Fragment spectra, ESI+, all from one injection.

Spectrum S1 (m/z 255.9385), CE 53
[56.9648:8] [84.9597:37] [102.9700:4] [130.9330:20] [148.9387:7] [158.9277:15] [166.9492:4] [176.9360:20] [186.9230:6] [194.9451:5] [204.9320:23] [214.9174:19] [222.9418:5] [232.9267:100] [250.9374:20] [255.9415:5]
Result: Likely inorganic or metal-containing ion.

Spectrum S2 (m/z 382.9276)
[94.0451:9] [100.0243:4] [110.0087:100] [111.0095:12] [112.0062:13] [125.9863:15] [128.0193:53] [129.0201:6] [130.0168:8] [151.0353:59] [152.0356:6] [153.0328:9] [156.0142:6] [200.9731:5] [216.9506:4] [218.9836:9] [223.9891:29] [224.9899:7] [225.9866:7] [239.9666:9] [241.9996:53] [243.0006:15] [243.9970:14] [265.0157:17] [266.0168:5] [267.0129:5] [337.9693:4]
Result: Likely inorganic or metal-containing ion. A better scan would help confirm this.

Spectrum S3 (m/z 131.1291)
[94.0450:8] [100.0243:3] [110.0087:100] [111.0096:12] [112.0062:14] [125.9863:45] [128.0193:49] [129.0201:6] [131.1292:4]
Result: Composition C5H15N4+; not identified further. A better scan would help confirm this. Some main peaks are unassigned, so the spectrum may be mixed.

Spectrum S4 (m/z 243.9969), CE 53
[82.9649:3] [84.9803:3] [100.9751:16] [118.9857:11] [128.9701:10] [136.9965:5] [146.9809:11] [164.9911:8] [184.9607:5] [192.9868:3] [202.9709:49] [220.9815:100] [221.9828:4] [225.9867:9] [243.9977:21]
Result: Likely inorganic or metal-containing ion.

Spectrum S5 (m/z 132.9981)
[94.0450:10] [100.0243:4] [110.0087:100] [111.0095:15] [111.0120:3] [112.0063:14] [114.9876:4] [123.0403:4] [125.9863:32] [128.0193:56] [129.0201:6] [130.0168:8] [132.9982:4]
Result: Probably not a sample metabolite as such: magnesium adduct ion, MgC2H5O5+. A better scan would help confirm this.

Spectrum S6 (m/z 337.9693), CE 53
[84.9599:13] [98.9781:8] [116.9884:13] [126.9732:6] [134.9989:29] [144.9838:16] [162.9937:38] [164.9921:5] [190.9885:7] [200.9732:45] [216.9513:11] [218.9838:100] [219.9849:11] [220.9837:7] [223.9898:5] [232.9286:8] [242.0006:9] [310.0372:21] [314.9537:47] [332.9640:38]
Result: Likely inorganic or metal-containing ion.

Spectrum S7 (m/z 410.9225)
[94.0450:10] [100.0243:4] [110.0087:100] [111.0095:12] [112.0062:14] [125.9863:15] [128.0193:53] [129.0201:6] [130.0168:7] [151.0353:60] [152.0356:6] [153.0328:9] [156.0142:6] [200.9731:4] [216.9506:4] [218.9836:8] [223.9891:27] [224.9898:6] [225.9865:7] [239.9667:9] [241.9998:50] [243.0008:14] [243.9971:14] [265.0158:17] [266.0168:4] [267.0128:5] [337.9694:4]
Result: Likely inorganic or metal-containing ion. A better scan would help confirm this.

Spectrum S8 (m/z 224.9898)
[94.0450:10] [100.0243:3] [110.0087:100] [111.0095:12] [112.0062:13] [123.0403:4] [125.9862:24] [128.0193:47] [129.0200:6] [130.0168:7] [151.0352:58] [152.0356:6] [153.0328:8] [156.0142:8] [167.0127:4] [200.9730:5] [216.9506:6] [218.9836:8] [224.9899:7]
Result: Likely inorganic or metal-containing ion. A better scan would help confirm this.
